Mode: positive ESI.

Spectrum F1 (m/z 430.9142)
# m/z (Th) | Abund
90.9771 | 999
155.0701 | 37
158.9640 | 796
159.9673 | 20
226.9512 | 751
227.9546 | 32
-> Reads as inorganic or metal-containing ion. Confidence 0.80. Retention 0.3 min.

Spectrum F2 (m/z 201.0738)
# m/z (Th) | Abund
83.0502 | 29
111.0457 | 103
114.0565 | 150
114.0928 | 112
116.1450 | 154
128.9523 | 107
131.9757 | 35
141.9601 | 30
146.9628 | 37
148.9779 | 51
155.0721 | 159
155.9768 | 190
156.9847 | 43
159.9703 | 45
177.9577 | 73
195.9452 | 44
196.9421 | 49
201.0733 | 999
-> Formula: undetermined. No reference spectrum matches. Retention 0.3 min.

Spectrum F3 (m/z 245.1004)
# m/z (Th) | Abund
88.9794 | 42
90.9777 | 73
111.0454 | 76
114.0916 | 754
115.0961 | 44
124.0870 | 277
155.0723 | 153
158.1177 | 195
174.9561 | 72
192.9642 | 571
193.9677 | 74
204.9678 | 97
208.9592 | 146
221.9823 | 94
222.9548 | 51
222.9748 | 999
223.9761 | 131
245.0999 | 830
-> Tentative composition C10H14N4NaO2+. This scan alone may not settle the call. Retention 0.3 min.

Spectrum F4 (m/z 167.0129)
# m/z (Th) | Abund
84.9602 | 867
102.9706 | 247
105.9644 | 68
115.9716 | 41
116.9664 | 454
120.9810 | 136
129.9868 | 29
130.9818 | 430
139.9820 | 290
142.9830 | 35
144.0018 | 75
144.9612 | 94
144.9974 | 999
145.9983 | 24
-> Reads as inorganic or metal-containing ion. Confidence 0.80. Retention 0.8 min.

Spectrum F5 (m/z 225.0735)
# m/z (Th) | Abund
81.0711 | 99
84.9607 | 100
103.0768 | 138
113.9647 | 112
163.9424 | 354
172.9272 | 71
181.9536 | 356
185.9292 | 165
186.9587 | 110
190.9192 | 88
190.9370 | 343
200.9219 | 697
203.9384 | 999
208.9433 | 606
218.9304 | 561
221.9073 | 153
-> Tentative composition C9H14NaO5+. Another ion of the same compound would help confirm this. Much of the strong signal is not assigned to this ion. Retention 1.0 min.

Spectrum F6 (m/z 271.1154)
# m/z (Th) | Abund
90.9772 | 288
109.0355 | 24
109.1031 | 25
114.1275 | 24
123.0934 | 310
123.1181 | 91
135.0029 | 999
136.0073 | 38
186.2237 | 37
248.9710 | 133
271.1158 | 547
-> Formula: undetermined. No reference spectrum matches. Retention 0.3 min.

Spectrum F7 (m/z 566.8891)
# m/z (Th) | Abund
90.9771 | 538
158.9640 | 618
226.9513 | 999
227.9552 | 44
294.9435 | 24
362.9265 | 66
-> Reads as inorganic or metal-containing ion. Confidence 0.80. Retention 0.3 min.

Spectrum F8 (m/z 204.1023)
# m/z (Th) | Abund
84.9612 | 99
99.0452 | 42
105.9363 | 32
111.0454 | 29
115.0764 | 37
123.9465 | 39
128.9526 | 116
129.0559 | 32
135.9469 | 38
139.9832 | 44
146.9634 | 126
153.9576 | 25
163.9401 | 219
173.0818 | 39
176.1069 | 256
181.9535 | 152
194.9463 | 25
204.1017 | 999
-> Reads as inorganic or metal-containing ion. Confidence 0.80. Retention 1.0 min.

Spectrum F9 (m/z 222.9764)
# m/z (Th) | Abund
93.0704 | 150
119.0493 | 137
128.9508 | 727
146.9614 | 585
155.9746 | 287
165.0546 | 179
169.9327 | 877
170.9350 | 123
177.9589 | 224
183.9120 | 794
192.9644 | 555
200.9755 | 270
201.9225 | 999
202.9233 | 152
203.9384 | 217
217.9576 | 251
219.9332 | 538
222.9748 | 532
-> Reads as inorganic or metal-containing ion. Confidence 0.80. Retention 0.4 min.

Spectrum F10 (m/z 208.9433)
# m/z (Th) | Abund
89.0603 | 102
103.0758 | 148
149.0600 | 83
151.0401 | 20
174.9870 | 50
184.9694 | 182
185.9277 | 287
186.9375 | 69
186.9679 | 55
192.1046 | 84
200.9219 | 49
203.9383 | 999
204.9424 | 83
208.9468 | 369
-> Reads as inorganic or metal-containing ion. Confidence 0.80. Retention 0.3 min.

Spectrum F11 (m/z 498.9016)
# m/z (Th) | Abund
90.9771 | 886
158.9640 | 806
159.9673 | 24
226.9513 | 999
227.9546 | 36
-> Probably not a sample metabolite as such: salt cluster ion, C7H3O10F6Na6+. Confidence 0.96. Retention 0.3 min.

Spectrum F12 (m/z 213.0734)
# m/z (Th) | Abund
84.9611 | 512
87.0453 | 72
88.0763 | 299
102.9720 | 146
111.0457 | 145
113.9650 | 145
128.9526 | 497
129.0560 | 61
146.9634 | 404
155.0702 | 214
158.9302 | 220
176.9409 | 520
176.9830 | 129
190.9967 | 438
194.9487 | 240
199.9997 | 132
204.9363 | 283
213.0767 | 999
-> Fragments with one fitting formula: 87.0453 C4H7O2+. Formula: undetermined. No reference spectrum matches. Retention 0.4 min.

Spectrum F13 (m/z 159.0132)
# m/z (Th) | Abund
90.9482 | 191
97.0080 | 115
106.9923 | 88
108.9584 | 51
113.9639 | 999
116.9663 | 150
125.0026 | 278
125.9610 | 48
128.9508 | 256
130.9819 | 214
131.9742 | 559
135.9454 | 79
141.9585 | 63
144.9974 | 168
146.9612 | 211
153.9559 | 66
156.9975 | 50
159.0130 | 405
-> Reads as inorganic or metal-containing ion. Confidence 0.80. Retention 0.4 min.

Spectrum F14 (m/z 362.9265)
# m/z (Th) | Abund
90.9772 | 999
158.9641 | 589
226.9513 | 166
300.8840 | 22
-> Probably not a sample metabolite as such: salt cluster ion, C5H5O10Na6+. Confidence 0.94. Retention 0.3 min.

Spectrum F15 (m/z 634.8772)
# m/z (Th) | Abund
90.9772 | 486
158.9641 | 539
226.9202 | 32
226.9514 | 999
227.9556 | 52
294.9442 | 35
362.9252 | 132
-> Reads as inorganic or metal-containing ion. Confidence 0.80. Retention 0.3 min.

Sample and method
Mass spectrometer: Q Exactive
Preparation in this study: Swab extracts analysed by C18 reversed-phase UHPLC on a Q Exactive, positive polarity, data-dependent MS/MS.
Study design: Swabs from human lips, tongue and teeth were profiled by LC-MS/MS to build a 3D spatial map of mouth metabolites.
Method: C18 RP-UHPLC, Q Exactive, positive mode
Run type: standard
Project: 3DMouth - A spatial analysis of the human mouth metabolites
